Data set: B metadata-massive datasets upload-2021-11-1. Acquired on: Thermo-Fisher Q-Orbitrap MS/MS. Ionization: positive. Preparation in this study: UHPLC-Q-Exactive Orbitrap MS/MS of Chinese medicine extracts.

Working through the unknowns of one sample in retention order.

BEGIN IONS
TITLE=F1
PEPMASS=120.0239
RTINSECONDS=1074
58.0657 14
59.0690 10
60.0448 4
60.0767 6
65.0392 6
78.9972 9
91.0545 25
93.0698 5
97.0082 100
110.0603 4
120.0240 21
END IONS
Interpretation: No confident match or formula.

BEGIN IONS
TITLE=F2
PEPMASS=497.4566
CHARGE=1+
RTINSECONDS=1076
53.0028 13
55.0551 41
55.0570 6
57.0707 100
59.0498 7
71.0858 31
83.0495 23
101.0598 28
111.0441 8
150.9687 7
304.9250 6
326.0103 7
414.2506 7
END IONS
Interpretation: Tentative composition C31H61O4+.
Fragment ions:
111.0441: C6H7O2+
101.0598: C5H9O2+
83.0495: C5H7O+
71.0858: C5H11+
59.0498: C3H7O+
57.0707: C4H9+
55.0551: C4H7+
53.0028: C3HO+

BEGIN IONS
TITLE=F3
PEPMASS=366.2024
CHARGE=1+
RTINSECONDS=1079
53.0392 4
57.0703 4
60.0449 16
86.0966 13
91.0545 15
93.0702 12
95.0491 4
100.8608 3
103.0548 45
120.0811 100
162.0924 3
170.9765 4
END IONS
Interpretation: C18H28N3O5+; most likely C18H27N3O5 as [M+H]+. No structure assigned.
Fragment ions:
120.0811: C8H10N+
103.0548: C8H7+
93.0702: C7H9+
91.0545: C7H7+
86.0966: C5H12N+
60.0449: C2H6NO+
Possible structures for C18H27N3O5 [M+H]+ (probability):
Phe-Ser-Leu, CC(C)CC(NC(=O)C(CO)NC(=O)C(N)Cc1ccccc1)C(=O)O, p=19%
Phe-Ser-Ile, CCC(C)C(NC(=O)C(CO)NC(=O)C(N)Cc1ccccc1)C(=O)O, p=8%
not listed, p=73%
